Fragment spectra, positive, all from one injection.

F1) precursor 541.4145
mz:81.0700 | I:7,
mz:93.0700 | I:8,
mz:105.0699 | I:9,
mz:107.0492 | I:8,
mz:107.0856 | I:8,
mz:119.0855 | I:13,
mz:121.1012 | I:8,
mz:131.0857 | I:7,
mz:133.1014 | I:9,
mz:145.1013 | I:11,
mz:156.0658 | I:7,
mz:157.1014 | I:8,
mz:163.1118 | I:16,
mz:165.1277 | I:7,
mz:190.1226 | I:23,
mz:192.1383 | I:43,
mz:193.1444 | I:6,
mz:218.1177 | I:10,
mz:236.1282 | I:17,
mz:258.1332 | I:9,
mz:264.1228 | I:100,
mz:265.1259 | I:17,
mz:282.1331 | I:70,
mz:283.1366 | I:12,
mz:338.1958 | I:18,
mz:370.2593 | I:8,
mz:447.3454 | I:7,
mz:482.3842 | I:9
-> Small ions: 165.1277 C11H17O+, 157.1014 C12H13+, 156.0658 C7H10NO3+, 145.1013 C11H13+, 133.1014 C10H13+, 131.0857 C10H11+, 121.1012 C9H13+, 119.0855 C9H11+, 107.0856 C8H11+, 105.0699 C8H9+, 93.0700 C7H9+, 81.0700 C6H9+. No formula scored well. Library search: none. RT = 5.8 min

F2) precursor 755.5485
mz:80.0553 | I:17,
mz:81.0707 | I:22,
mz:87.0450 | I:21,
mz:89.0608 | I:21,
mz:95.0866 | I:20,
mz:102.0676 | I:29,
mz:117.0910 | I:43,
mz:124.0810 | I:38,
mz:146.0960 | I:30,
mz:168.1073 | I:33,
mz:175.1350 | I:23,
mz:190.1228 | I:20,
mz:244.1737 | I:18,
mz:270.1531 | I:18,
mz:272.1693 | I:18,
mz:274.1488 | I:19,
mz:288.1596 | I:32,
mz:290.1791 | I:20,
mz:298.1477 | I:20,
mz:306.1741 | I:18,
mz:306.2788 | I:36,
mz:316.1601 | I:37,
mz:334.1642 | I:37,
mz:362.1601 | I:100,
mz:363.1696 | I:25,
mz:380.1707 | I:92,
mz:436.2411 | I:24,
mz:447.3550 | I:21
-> Small ions: 146.0960 C10H12N+, 87.0450 C4H7O2+, 81.0707 C6H9+. No formula scored well. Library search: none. RT = 5.9 min

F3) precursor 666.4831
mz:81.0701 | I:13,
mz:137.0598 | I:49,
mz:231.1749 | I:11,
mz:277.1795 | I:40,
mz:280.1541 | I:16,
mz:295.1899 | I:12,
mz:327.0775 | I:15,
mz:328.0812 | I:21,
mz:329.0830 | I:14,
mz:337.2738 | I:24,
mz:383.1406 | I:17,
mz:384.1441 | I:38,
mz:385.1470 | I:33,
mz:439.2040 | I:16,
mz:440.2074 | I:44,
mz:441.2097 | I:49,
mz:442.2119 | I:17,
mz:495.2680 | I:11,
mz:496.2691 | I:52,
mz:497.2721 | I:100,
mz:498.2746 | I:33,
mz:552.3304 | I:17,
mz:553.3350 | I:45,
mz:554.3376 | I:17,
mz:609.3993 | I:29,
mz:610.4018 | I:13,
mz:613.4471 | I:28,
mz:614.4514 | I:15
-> Small ions: 81.0701 C6H9+. No formula scored well. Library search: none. RT = 5.9 min

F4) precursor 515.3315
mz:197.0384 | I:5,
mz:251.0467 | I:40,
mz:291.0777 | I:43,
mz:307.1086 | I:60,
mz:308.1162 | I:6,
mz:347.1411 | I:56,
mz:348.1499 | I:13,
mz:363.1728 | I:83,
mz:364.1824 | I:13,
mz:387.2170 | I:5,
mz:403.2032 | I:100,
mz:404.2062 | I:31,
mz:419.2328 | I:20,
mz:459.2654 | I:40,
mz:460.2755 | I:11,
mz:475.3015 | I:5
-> C31H48O4P+; most likely C31H47O4P as [M+H]+. No structure assigned. RT = 5.9 min.
Peaks:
- 251.0467: C12H12O4P+
- 291.0777: C15H16O4P+
- 307.1086: C16H20O4P+
- 347.1411: C19H24O4P+
- 348.1499: C19H25O4P+•
- 363.1728: C20H28O4P+
- 403.2032: C23H32O4P+
- 419.2328: C24H36O4P+ loss of C7H12
- 459.2654: C27H40O4P+ loss of C4H8
- 460.2755: C27H41O4P+•
Structure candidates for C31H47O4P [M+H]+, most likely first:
- C=C(C)OP(=O)(Oc1ccc(C(C)(C)C)cc1C(C)(C)C)Oc1ccc(C(C)(C)C)cc1C(C)(C)C (in silico), p=0.15
- CC=COP(=O)(Oc1ccc(C(C)(C)C)cc1C(C)(C)C)Oc1ccc(C(C)(C)C)cc1C(C)(C)C (in silico), p=0.03
- something else, p=0.82

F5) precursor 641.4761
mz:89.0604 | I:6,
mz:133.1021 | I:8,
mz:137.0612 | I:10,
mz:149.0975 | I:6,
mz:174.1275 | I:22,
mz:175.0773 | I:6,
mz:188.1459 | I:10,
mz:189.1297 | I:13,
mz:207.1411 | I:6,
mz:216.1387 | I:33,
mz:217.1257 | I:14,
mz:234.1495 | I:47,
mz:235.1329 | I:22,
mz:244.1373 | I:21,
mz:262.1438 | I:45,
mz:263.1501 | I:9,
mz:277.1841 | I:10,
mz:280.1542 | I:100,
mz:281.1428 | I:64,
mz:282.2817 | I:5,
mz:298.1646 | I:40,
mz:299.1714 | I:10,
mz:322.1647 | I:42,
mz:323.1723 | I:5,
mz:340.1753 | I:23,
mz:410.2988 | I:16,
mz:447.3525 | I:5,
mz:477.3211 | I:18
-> Small ions: 174.1275 C12H16N+, 133.1021 C10H13+, 89.0604 C4H9O2+. No formula scored well. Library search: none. RT = 5.9 min

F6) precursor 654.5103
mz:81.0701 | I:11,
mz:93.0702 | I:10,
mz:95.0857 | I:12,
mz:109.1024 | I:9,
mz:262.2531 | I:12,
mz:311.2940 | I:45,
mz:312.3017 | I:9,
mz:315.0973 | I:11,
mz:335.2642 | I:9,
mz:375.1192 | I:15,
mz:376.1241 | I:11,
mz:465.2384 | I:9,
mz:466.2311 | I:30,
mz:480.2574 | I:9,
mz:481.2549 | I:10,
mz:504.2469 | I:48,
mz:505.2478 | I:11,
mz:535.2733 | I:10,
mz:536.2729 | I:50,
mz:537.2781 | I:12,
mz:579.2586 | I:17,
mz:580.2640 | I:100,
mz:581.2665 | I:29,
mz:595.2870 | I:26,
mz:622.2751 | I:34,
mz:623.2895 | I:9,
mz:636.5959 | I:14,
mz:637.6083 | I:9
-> Small ions: 95.0857 C7H11+, 93.0702 C7H9+, 81.0701 C6H9+. No formula scored well. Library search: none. RT = 6.0 min

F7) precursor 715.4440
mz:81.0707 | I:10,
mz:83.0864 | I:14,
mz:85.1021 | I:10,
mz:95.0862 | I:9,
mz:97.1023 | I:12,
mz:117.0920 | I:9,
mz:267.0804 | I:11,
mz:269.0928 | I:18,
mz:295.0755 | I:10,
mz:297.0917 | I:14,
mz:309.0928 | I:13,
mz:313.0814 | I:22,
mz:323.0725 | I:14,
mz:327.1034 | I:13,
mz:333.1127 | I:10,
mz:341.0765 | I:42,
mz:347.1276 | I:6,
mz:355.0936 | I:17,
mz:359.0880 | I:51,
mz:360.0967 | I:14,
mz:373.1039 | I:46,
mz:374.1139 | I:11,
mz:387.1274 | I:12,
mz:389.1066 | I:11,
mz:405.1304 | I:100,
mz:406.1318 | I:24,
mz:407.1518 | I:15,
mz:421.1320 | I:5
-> Small ions: 95.0862 C7H11+, 83.0864 C6H11+, 81.0707 C6H9+. No formula scored well. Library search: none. RT = 6.1 min

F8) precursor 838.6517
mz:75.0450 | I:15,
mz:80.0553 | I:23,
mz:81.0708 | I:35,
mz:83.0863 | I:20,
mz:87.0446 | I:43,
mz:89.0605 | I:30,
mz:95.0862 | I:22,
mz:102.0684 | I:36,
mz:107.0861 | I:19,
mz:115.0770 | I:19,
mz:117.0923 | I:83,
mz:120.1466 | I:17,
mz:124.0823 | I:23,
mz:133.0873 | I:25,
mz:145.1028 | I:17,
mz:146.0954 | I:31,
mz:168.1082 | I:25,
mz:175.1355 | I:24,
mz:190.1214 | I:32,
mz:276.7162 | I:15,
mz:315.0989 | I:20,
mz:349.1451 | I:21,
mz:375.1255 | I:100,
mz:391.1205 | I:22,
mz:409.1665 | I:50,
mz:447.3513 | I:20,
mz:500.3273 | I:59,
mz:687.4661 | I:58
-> Small ions: 107.0861 C8H11+, 95.0862 C7H11+, 89.0605 C4H9O2+, 87.0446 C4H7O2+, 83.0863 C6H11+, 81.0708 C6H9+. Commonly read as 89.0605 (polyethylene glycol unit), though other structures fit. No formula scored well. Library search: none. RT = 6.1 min

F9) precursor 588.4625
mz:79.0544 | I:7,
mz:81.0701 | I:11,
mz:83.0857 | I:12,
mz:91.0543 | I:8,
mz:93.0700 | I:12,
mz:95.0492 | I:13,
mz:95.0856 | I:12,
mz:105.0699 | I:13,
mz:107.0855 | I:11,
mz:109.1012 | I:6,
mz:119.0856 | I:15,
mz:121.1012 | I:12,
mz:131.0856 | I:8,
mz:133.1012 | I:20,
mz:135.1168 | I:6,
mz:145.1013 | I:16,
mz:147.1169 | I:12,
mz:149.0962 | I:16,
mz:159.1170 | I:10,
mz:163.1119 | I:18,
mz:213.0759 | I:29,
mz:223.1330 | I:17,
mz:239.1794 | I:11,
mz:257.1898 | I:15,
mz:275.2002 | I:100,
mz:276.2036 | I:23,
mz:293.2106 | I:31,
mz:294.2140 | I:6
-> Ranked ion formulas (unconfirmed): C36H62NO5+ 0.84. The first would be C36H58O5 as [M+NH4]+. If C36H62NO5+: peaks explained: 293.2106 C18H29O3+, 275.2002 C18H27O2+, 257.1898 C18H25O+, 239.1794 C18H23+, 223.1330 C13H19O3+, 213.0759 C10H13O5+, 163.1119 C11H15O+, 159.1170 C12H15+, 149.0962 C10H13O+, 147.1169 C11H15+, 145.1013 C11H13+, 135.1168 C10H15+, 133.1012 C10H13+, 131.0856 C10H11+, 121.1012 C9H13+, 119.0856 C9H11+, 109.1012 C8H13+, 107.0855 C8H11+, 105.0699 C8H9+, 95.0856 C7H11+, 95.0492 C6H7O+, 93.0700 C7H9+, 91.0543 C7H7+, 83.0857 C6H11+, 81.0701 C6H9+, 79.0544 C6H7+. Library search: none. RT = 6.1 min

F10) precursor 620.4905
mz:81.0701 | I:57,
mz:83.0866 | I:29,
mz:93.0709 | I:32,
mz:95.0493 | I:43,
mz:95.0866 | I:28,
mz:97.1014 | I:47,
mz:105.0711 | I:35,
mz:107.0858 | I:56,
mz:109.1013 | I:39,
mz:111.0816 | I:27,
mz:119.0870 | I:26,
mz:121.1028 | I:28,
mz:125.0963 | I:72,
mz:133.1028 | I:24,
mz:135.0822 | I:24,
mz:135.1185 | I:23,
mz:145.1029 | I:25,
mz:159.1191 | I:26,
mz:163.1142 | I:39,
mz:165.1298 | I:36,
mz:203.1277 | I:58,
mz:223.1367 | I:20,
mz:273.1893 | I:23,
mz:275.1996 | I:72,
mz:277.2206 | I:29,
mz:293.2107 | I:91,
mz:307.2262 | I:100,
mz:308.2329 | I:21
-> Small ions: 125.0963 C8H13O+, 109.1013 C8H13+, 107.0858 C8H11+, 97.1014 C7H13+, 95.0493 C6H7O+, 81.0701 C6H9+. No formula scored well. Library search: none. RT = 6.1 min

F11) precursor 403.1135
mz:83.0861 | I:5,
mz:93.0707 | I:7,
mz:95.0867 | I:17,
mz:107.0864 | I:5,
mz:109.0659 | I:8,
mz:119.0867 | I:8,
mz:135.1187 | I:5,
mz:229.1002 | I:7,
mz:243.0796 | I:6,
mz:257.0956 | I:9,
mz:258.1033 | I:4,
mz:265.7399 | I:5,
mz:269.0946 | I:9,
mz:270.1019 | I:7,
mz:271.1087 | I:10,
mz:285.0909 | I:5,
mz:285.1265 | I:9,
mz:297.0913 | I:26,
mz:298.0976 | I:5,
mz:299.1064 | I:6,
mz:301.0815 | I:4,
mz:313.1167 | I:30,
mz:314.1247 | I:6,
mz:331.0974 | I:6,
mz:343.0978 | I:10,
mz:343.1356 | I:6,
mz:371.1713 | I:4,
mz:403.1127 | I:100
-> Small ions: 107.0864 C8H11+, 93.0707 C7H9+, 83.0861 C6H11+. No formula scored well. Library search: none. RT = 6.1 min

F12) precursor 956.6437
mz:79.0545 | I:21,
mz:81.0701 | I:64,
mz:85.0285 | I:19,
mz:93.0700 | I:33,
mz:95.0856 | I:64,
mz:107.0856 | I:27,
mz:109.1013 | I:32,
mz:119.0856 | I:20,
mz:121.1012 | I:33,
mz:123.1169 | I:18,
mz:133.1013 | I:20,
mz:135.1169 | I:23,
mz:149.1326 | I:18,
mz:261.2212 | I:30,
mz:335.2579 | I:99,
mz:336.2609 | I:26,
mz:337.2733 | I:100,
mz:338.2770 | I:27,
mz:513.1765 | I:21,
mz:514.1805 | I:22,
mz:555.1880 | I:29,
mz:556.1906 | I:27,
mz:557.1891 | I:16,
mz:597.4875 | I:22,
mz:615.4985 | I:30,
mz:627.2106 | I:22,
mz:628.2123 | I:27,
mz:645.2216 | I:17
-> Small ions: 149.1326 C11H17+, 135.1169 C10H15+, 133.1013 C10H13+, 123.1169 C9H15+, 121.1012 C9H13+, 119.0856 C9H11+, 109.1013 C8H13+, 107.0856 C8H11+, 95.0856 C7H11+, 93.0700 C7H9+, 85.0285 C4H5O2+, 81.0701 C6H9+, 79.0545 C6H7+. No formula scored well. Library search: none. RT = 6.2 min

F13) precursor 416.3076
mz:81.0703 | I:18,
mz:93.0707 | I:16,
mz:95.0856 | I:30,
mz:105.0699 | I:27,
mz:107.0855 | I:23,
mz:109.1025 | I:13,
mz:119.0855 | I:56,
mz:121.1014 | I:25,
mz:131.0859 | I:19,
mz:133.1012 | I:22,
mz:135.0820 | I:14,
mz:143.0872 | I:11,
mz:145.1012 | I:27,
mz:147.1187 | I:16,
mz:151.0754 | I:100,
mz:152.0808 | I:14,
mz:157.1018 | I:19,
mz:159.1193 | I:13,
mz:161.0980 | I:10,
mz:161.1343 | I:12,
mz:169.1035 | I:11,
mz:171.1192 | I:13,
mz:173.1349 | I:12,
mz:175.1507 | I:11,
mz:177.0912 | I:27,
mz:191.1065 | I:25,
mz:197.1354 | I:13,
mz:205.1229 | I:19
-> Small ions: 157.1018 C12H13+, 145.1012 C11H13+, 133.1012 C10H13+, 131.0859 C10H11+, 121.1014 C9H13+, 119.0855 C9H11+, 107.0855 C8H11+, 105.0699 C8H9+, 95.0856 C7H11+, 93.0707 C7H9+, 81.0703 C6H9+. No formula scored well. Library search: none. RT = 6.3 min

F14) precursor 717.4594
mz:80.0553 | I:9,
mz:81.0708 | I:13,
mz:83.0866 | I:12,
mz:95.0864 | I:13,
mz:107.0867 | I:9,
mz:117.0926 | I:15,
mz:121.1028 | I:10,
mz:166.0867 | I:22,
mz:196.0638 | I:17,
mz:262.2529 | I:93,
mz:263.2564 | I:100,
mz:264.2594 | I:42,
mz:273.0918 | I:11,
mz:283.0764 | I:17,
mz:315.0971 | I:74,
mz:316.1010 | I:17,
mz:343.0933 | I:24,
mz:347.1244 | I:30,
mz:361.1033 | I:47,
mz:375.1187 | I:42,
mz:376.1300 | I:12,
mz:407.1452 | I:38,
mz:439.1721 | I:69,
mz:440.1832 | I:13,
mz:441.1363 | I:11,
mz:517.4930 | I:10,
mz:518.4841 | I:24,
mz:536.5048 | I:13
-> Small ions: 95.0864 C7H11+. No formula scored well. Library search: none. RT = 6.3 min

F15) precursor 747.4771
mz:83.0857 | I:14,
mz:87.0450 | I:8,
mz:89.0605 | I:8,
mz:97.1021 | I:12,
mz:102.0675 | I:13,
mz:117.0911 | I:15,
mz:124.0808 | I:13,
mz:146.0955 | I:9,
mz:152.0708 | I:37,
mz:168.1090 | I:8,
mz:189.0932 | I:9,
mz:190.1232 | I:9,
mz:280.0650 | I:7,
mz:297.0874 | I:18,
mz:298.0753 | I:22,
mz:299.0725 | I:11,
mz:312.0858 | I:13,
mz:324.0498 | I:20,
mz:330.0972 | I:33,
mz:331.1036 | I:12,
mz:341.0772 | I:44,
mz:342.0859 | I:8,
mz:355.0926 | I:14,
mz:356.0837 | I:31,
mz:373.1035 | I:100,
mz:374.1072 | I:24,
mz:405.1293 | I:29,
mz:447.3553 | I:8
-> Small ions: 152.0708 C8H10NO2+, 89.0605 C4H9O2+, 87.0450 C4H7O2+, 83.0857 C6H11+. No formula scored well. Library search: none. RT = 6.3 min

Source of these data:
Organism: Zea mays with Bacillus subtilis
Acquired on: Q-Exactive
Preparation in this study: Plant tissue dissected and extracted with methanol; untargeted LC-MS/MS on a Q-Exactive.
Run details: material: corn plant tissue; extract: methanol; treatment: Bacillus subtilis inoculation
Title: Corn-Bacillus Interaction V
MassIVE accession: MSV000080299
